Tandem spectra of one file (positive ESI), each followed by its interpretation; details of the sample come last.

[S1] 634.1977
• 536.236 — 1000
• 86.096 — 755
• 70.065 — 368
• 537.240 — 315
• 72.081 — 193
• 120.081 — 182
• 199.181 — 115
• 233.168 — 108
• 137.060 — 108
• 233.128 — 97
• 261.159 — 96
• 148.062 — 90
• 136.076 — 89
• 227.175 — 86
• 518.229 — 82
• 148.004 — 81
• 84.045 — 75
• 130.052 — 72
Fragments with one fitting formula: 136.076 C8H10NO+, 120.081 C8H10N+, 86.096 C5H12N+, 84.045 C4H6NO+, 72.081 C4H10N+, 70.065 C4H8N+. Often a marker: 120.081 (phenylalanine immonium), 86.096 (leucine or isoleucine immonium), 70.065 (proline immonium); isomers are possible. No formula scored well. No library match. Retention time: 193 s.

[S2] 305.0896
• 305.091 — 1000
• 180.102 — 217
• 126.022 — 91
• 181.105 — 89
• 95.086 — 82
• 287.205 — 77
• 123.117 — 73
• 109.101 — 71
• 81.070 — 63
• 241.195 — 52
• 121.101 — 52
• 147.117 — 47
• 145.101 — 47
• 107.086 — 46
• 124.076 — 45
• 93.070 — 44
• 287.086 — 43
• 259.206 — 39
Fragments with one fitting formula: 124.076 C7H10NO+, 123.117 C9H15+, 109.101 C8H13+, 107.086 C8H11+, 95.086 C7H11+, 93.070 C7H9+, 81.070 C6H9+. No formula scored well. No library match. Retention time: 193 s.

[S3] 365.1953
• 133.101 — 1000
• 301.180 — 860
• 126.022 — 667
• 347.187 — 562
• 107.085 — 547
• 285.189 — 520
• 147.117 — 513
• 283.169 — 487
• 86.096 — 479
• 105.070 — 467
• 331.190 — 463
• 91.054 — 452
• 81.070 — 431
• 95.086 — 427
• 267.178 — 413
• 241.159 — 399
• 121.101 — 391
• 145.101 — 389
Neutral losses: CH2O2 + H2O to 301.180. Fragments with one fitting formula: 147.117 C11H15+, 145.101 C11H13+, 133.101 C10H13+, 107.085 C8H11+, 105.070 C8H9+, 95.086 C7H11+, 91.054 C7H7+, 86.096 C5H12N+, 81.070 C6H9+. Often a marker: 91.054 (benzyl or tropylium), 86.096 (leucine or isoleucine immonium); isomers are possible. No formula scored well. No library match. Retention time: 194 s.

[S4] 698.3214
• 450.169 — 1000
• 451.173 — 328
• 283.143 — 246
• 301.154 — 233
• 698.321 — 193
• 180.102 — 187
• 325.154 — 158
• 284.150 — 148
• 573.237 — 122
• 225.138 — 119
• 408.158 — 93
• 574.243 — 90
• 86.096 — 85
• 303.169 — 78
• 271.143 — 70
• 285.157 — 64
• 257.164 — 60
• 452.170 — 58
Ion C35H48N5O8S+, likely [M+H]+ of C35H47N5O8S; structure open. Class: Tetrapyrroles and derivatives. (p = 0.85). Retention time: 194 s.
Peak formulas, by exact mass: 698.321 C35H48N5O8S+ precursor | 574.243 C33H36NO8+ | 573.237 C28H37N4O7S+ | 452.170 C25H26NO7+ | 450.169 C21H28N3O6S+ | 408.158 C19H26N3O5S+ | 257.164 C16H21N2O+ | 180.102 C10H14NO2+ | 86.096 C5H12N+

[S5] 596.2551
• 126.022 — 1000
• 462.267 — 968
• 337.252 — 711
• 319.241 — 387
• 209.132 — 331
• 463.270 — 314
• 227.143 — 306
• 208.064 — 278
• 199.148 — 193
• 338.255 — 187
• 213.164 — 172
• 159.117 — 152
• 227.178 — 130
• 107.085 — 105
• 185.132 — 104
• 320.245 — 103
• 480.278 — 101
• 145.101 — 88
Tentatively 3-Sulfocholyltaurine, CC(CCC(=O)NCCS(=O)(=O)O)C1CCC2C3C(O)CC4CC(OS(=O)(=O)O)CCC4(C)C3CC(O)C12C or a related isomer (C26H45NO10S2, [M+H]+). Class: Steroids and steroid derivatives. (p = 0.52). Retention time: 195 s.
Ranked candidates for C26H45NO10S2 [M+H]+: 3-Sulfocholyltaurine, CC(CCC(=O)NCCS(=O)(=O)O)C1CCC2C3C(O)CC4CC(OS(=O)(=O)O)CCC4(C)C3CC(O)C12C (40%) | CC(CCC(=O)NCCS(=O)(=O)O)C1CCC2C3C(OS(=O)(=O)O)CC4CC(O)CCC4(C)C3CC(O)C12C (13%) | CC(CCC(=O)NCCS(=O)(=O)O)C1CCC2C3C(OS(=O)(=O)O)C(O)C4CC(O)CCC4(C)C3CCC12C (6%) | something else (41%)
Peak formulas, by exact mass: 480.278 C22H42NO10+ | 337.252 C24H33O+ | 319.241 C24H31+ | 227.143 C16H19O+ | 213.164 C16H21+ | 209.132 C16H17+ | 208.064 C7H14NO4S+ | 199.148 C15H19+ | 185.132 C14H17+ | 159.117 C12H15+ | 145.101 C11H13+ | 126.022 C2H8NO3S+ | 107.085 C8H11+

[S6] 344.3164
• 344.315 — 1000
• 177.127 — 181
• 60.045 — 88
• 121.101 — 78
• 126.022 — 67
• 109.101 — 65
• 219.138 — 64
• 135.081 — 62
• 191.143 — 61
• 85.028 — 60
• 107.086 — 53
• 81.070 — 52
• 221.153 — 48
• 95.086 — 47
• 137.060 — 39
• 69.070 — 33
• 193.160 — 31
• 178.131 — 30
Fragments with one fitting formula: 109.101 C8H13+, 107.086 C8H11+, 95.086 C7H11+, 85.028 C4H5O2+, 81.070 C6H9+, 69.070 C5H9+, 60.045 C2H6NO+. Ranked ion formulas (unconfirmed): C20H42NO3+, score 0.21. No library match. Retention time: 197 s.

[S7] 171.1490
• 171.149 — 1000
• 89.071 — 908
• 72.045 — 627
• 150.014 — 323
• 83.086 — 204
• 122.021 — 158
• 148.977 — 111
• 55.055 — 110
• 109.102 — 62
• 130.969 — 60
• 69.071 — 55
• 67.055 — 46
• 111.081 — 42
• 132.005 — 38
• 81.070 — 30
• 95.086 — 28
[M+H]+ of C9H18N2O; best candidate, uncertain: 3-Cyclohexyl-1,1-dimethylurea, CN(C)C(=O)NC1CCCCC1. (p = 0.62). Retention time: 198 s.
Ranked candidates for C9H18N2O [M+H]+: 3-Cyclohexyl-1,1-dimethylurea, CN(C)C(=O)NC1CCCCC1 (62%) | something else (38%)
Peak formulas, by exact mass: 171.149 C9H19N2O+ precursor | 111.081 C7H11O+ loss of C2H8N2 | 89.071 C3H9N2O+ loss of C6H10 | 83.086 C6H11+ loss of C3H8N2O | 72.045 C3H6NO+ loss of C6H13N | 69.071 C5H9+ | 67.055 C5H7+ | 55.055 C4H7+

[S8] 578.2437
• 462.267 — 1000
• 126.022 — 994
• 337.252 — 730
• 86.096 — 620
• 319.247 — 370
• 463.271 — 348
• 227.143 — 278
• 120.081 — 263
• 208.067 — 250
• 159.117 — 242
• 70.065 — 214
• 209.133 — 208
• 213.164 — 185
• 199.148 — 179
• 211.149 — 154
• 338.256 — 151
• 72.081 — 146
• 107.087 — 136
Tentatively 3-Sulfocholyltaurine, CC(CCC(=O)NCCS(=O)(=O)O)C1CCC2C3C(O)CC4CC(OS(=O)(=O)O)CCC4(C)C3CC(O)C12C or a related isomer (C26H45NO10S2, [M+H-H2O]+). Class: Steroids and steroid derivatives. (p = 0.52). Retention time: 198 s.
Ranked candidates: 3-Sulfocholyltaurine, CC(CCC(=O)NCCS(=O)(=O)O)C1CCC2C3C(O)CC4CC(OS(=O)(=O)O)CCC4(C)C3CC(O)C12C as [M+H-H2O]+ (20%) | CC(CCC(=O)NCCS(=O)(=O)O)C1CCC2C3C(OS(=O)(=O)O)CC4CC(O)CCC4(C)C3CC(O)C12C as [M+H-H2O]+ (7%) | CC(CCC(=O)NCCS(=O)(=O)O)C1CCC2C3C(O)C=C4CC(OS(=O)(=O)O)CCC4(C)C3CCC12C as [M+H]+ (6%) | something else (67%)
Peak formulas, by exact mass: 462.267 C22H40NO9+ | 337.252 C24H33O+ | 227.143 C16H19O+ | 213.164 C16H21+ | 211.149 C16H19+ | 209.133 C16H17+ | 199.148 C15H19+ | 159.117 C12H15+ | 126.022 C2H8NO3S+ | 120.081 C8H10N+ | 86.096 C5H12N+ | 72.081 C4H10N+ | 70.065 C4H8N+

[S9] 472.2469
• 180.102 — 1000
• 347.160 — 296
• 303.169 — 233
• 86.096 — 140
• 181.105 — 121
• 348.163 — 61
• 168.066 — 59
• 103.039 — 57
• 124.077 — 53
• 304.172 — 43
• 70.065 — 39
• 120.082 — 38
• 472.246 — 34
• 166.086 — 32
Fragments with one fitting formula: 103.039 C4H7O3+, 86.096 C5H12N+. No formula scored well. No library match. Retention time: 199 s.

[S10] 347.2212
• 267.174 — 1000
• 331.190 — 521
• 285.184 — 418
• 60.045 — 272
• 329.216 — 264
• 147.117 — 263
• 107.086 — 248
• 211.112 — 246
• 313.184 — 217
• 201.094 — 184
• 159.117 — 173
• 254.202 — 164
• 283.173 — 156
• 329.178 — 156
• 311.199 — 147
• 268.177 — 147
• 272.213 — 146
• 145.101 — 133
Ion C21H31O4+, likely [M+H]+ of C21H30O4; structure open. (p = 0.76). Retention time: 200 s.
Ranked candidates: Tetrahydrocortisone, CC12CCC(O)CC1CCC1C2C(=O)CC2(C)C1CCC2(O)C(=O)CO as [M+H-H2O]+ (10%) | CC12CCC3C(C1CCC2=O)C1(CC2CC(=O)CCC23C)OCCO1 as [M+H]+ (5%) | CC(=O)OC1CCC2(C)C(CCC3C4C=C(O)C(=O)C4(C)CCC32)C1 as [M+H]+ (5%) | something else (80%)
Peak formulas, by exact mass: 331.190 C20H27O4+ loss of CH4 | 311.199 C21H27O2+ loss of 2 H2O | 285.184 C19H25O2+ loss of C2H6O2 | 272.213 C19H28O+• | 267.174 C19H23O+ loss of C2H8O3 | 254.202 C19H26+• | 159.117 C12H15+ | 147.117 C11H15+ | 145.101 C11H13+ | 107.086 C8H11+

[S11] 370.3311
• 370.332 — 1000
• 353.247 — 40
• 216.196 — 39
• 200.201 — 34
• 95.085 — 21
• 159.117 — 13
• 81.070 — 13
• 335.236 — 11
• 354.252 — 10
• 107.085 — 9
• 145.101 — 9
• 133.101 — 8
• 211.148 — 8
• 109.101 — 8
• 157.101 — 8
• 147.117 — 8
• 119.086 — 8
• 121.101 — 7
Tentative composition C22H44NO3+. (p = 0.59). Retention time: 201 s.
Peak formulas, by exact mass: 370.332 C22H44NO3+ precursor | 216.196 C12H26NO2+ | 200.201 C12H26NO+ | 159.117 C12H15+ | 157.101 C12H13+ | 147.117 C11H15+ | 145.101 C11H13+ | 133.101 C10H13+ | 119.086 C9H11+ | 109.101 C8H13+ | 107.085 C8H11+ | 95.085 C7H11+ | 81.070 C6H9+

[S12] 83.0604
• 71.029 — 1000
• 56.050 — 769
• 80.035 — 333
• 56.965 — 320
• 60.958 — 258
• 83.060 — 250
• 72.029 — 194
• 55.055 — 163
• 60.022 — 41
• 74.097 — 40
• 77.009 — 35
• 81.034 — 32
The ion is C4H7N2+. This scan alone may not settle the call. Some main peaks are unassigned, so the spectrum may be mixed. Retention time: 202 s.

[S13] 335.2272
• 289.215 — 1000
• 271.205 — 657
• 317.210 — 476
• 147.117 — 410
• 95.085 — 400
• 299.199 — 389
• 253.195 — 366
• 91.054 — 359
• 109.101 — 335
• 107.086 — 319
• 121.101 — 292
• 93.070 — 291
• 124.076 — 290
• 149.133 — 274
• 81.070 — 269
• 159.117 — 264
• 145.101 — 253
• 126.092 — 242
Fragments with one fitting formula: 126.092 C7H12NO+, 124.076 C7H10NO+, 109.101 C8H13+, 107.086 C8H11+, 95.085 C7H11+, 93.070 C7H9+, 91.054 C7H7+, 81.070 C6H9+. Often a marker: 91.054 (benzyl or tropylium); isomers are possible. No formula scored well. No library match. Retention time: 203 s.

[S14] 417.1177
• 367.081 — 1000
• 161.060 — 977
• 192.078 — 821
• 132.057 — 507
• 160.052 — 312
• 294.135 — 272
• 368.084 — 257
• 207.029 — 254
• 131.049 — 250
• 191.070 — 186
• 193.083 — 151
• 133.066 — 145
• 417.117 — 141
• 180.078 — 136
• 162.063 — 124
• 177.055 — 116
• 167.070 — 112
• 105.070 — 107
Tentatively Clemiscosin D, COc1cc(C2Oc3c(c(OC)cc4ccc(=O)oc34)OC2CO)cc(OC)c1O or a related isomer (C21H20O9, [M+H]+). Class: Coumarinolignans. (p = 0.52). Retention time: 203 s.
Ranked candidates for C21H20O9 [M+H]+: Cleomiscosin C, COc1cc(C2Oc3c(OC)cc4ccc(=O)oc4c3OC2CO)cc(OC)c1O (30%) | Clemiscosin D, COc1cc(C2Oc3c(c(OC)cc4ccc(=O)oc34)OC2CO)cc(OC)c1O (14%) | Aleuritin, COc1cc(C2Oc3c(OC)cc4oc(=O)ccc4c3OC2CO)cc(OC)c1O (5%) | something else (51%)
Peak formulas, by exact mass: 417.117 C21H21O9+ precursor | 367.081 C20H15O7+ loss of CH6O2 | 207.029 C10H7O5+ | 192.078 C11H12O3+• | 191.070 C11H11O3+ | 180.078 C10H12O3+• | 177.055 C10H9O3+ | 167.070 C9H11O3+ | 161.060 C10H9O2+ | 160.052 C10H8O2+• | 133.066 C9H9O+ | 132.057 C9H8O+• | 131.049 C9H7O+ | 105.070 C8H9+

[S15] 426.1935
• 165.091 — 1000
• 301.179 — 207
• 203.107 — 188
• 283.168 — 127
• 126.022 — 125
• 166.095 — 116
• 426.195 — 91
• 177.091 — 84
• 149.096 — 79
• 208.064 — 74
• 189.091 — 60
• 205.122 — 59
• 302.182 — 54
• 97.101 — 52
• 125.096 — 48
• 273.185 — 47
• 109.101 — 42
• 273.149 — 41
Ion C21H32NO6S+, likely [M+H]+ of C21H31NO6S; structure open. (p = 0.83). Retention time: 204 s.
Peak formulas, by exact mass: 426.195 C21H32NO6S+ precursor | 301.179 C19H25O3+ | 283.168 C19H23O2+ | 273.185 C18H25O2+ | 273.149 C17H21O3+ | 208.064 C7H14NO4S+ | 205.122 C13H17O2+ | 203.107 C13H15O2+ | 189.091 C12H13O2+ | 177.091 C11H13O2+ | 165.091 C10H13O2+ | 149.096 C10H13O+ | 126.022 C2H8NO3S+ | 125.096 C8H13O+ | 109.101 C8H13+ | 97.101 C7H13+

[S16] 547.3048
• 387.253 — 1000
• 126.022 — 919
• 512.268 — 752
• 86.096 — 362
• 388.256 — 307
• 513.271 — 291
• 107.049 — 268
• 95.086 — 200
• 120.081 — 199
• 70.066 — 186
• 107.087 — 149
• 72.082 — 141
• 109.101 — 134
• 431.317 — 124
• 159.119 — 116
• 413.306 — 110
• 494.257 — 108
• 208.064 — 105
Tentative composition C26H47N2O8S+. Another ion of the same compound would help confirm this. (p = 0.82). Retention time: 206 s.
Peak formulas, by exact mass: 512.268 C26H42NO7S+ loss of H2O + NH3 | 494.257 C26H40NO6S+ loss of 2 H2O + NH3 | 431.317 C24H47O4S+ | 387.253 C24H35O4+ | 208.064 C7H14NO4S+ | 126.022 C2H8NO3S+ | 120.081 C8H10N+ | 109.101 C8H13+ | 107.049 C7H7O+ | 95.086 C7H11+ | 86.096 C5H12N+ | 72.082 C4H10N+ | 70.066 C4H8N+

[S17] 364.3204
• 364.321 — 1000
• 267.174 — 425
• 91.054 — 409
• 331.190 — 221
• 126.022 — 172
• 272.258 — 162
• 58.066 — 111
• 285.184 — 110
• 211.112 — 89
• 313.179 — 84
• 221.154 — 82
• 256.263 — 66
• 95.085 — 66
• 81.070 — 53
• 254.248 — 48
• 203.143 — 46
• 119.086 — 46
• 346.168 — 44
The ion is C23H42NO2+. Retention time: 207 s.

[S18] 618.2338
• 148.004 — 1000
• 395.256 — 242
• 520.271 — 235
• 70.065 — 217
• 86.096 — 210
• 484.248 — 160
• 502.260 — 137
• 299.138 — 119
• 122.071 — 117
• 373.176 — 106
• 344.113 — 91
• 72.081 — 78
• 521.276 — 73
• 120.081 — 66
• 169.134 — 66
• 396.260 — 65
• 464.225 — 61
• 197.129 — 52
Ion C26H45NNaO10S2+, likely [M+Na]+ of C26H45NO10S2; structure open. This scan alone may not settle the call. (p = 0.75). Retention time: 207 s.
Ranked candidates for C26H45NO10S2 [M+Na]+: 3-Sulfocholyltaurine, CC(CCC(=O)NCCS(=O)(=O)O)C1CCC2C3C(O)CC4CC(OS(=O)(=O)O)CCC4(C)C3CC(O)C12C (10%) | CC(CCC(=O)NCCS(=O)(=O)O)C1CCC2C3C(OS(=O)(=O)O)CC4CC(O)CCC4(C)C3CC(O)C12C (6%) | CC(CCC(=O)NCCS(=O)(=O)O)C1CCC2C3C(OS(=O)(=O)O)C(O)C4CC(O)CCC4(C)C3CCC12C (5%) | something else (79%)
Peak formulas, by exact mass: 520.271 C26H43NNaO6S+ loss of H2O4S | 344.113 C13H23NNaO6S+ | 148.004 C2H7NNaO3S+ | 120.081 C8H10N+ | 86.096 C5H12N+ | 72.081 C4H10N+ | 70.065 C4H8N+

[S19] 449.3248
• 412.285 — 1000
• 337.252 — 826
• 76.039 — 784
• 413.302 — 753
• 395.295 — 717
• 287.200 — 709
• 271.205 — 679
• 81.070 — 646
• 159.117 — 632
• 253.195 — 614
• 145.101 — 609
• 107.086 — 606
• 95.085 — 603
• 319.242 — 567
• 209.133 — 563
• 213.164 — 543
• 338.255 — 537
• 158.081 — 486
The ion is C27H45O5+. Class: Steroids and steroid derivatives. This scan alone may not settle the call. (p = 0.94). Retention time: 208 s.
Peak formulas, by exact mass: 395.295 C27H39O2+ loss of 3 H2O | 337.252 C24H33O+ | 319.242 C24H31+ | 287.200 C19H27O2+ | 271.205 C19H27O+ | 213.164 C16H21+ | 209.133 C16H17+ | 159.117 C12H15+ | 145.101 C11H13+ | 107.086 C8H11+ | 95.085 C7H11+ | 81.070 C6H9+

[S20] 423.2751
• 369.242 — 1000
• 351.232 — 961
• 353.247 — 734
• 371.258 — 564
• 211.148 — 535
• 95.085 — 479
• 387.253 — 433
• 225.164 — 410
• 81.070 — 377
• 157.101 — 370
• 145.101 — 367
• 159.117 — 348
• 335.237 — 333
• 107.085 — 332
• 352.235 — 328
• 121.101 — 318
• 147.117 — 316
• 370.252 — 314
Neutral losses: 2 H2O to 387.253, 3 H2O to 369.242. Fragments with one fitting formula: 159.117 C12H15+, 157.101 C12H13+, 147.117 C11H15+, 145.101 C11H13+, 107.085 C8H11+, 95.085 C7H11+, 81.070 C6H9+. Ranked ion formulas (unconfirmed): C25H35N4O2+, score 0.26. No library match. Retention time: 208 s.

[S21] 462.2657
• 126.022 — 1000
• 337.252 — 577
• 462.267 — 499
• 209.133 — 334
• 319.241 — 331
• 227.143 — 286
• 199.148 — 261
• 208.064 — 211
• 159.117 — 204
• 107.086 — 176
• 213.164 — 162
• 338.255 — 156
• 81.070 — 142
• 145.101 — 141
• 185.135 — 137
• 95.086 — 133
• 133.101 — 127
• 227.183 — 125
Tentative composition C26H40NO4S+. (p = 0.64). Retention time: 208 s.
Peak formulas, by exact mass: 462.267 C26H40NO4S+ precursor | 337.252 C24H33O+ | 319.241 C24H31+ | 227.183 C14H27S+ | 227.143 C16H19O+ | 213.164 C16H21+ | 209.133 C16H17+ | 208.064 C7H14NO4S+ | 199.148 C15H19+ | 185.135 C11H21S+ | 159.117 C12H15+ | 145.101 C11H13+ | 133.101 C10H13+ | 126.022 C2H8NO3S+ | 107.086 C8H11+ | 95.086 C7H11+ | 81.070 C6H9+

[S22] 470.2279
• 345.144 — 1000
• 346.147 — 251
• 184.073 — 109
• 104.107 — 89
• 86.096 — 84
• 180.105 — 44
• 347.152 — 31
Fragments with one fitting formula: 104.107 C5H14NO+, 86.096 C5H12N+. No formula scored well. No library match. Retention time: 208 s.

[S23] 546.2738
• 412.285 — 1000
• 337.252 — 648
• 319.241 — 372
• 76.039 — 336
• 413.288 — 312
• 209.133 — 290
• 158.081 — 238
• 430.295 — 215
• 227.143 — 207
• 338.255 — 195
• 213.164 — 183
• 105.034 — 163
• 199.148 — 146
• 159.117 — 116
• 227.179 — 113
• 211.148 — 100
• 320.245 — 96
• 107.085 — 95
Tentatively CC(CCC(=O)NCC(=O)O)C1CCC2C3C(O)CC4CC(OS(=O)(=O)O)CCC4(C)C3CC(O)C12C or a related isomer (C26H43NO9S, [M+H]+). Class: Steroids and steroid derivatives. (p = 0.52). Retention time: 209 s.
Ranked candidates for C26H43NO9S [M+H]+: CC(CCC(=O)NCC(=O)O)C1CCC2C3C(O)CC4CC(OS(=O)(=O)O)CCC4(C)C3CC(O)C12C (20%) | CC(CCC(=O)NCC(=O)O)C1CCC2C3C(OS(=O)(=O)O)CC4CC(O)CCC4(C)C3CC(O)C12C (6%) | something else (74%)
Peak formulas, by exact mass: 412.285 C23H40O6+• | 337.252 C24H33O+ | 319.241 C24H31+ | 227.179 C17H23+ | 227.143 C16H19O+ | 213.164 C16H21+ | 211.148 C16H19+ | 209.133 C16H17+ | 199.148 C15H19+ | 159.117 C12H15+ | 158.081 C7H12NO3+ | 107.085 C8H11+ | 105.034 C7H5O+ | 76.039 C2H6NO2+

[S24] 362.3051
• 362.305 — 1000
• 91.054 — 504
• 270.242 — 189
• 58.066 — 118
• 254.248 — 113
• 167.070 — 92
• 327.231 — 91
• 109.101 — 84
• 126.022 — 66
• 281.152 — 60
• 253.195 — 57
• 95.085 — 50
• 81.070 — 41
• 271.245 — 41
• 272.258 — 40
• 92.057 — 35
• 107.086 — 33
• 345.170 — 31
Tentatively C[N+](C)(CCCCCCCCCCCCCC(=O)O)Cc1ccccc1 or a related isomer (C23H40NO2, [M]+). Class: Benzene and substituted derivatives. (p = 0.50). Retention time: 210 s.
Ranked candidates for C23H40NO2 [M]+: C[N+](C)(CCCCCCCCCCCCCC(=O)O)Cc1ccccc1 (23%) | something else (77%)
Peak formulas, by exact mass: 362.305 C23H40NO2+ precursor | 272.258 C16H34NO2+ loss of C7H6 | 270.242 C16H32NO2+ loss of C7H8 | 254.248 C16H32NO+ | 109.101 C8H13+ | 107.086 C8H11+ | 95.085 C7H11+ | 91.054 C7H7+ | 81.070 C6H9+ | 58.066 C3H8N+

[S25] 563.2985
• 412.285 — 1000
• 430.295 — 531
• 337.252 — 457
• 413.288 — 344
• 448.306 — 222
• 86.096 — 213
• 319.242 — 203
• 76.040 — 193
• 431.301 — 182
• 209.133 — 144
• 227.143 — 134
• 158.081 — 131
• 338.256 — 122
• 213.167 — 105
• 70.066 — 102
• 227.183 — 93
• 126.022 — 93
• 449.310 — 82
Tentatively CC(CCC(=O)NCC(=O)O)C1CCC2C3C(O)CC4CC(OS(=O)(=O)O)CCC4(C)C3CC(O)C12C or a related isomer (C26H43NO9S, [M+NH4]+). Class: Steroids and steroid derivatives. (p = 0.52). Retention time: 210 s.
Ranked candidates for C26H43NO9S [M+NH4]+: CC(CCC(=O)NCC(=O)O)C1CCC2C3C(O)CC4CC(OS(=O)(=O)O)CCC4(C)C3CC(O)C12C (27%) | CC(CCC(=O)NCC(=O)O)C1CCC2C3C(OS(=O)(=O)O)CC4CC(O)CCC4(C)C3CC(O)C12C (8%) | something else (65%)
Peak formulas, by exact mass: 412.285 C23H40O6+• | 227.183 C14H27S+ | 227.143 C16H19O+ | 213.167 C13H25S+ | 158.081 C7H12NO3+ | 126.022 C2H8NO3S+ | 86.096 C5H12N+ | 76.040 C2H6NO2+ | 70.066 C4H8N+

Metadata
Organism: Mus musculus
Acquired on: Q-Exactive
Preparation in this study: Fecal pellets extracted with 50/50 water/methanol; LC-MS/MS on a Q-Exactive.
Run details: treatment: room air control; cage: 12; genotype: LDLR knockout; medium: high-fat diet; material: feces; dose: 4 weeks; time: collection 4; setting: On counter; latitude and longitude as deposited: 32.84 N, 117.26 W; extract: 50/50 water/methanol
Dataset: Mouse Fecal Metabolites
MassIVE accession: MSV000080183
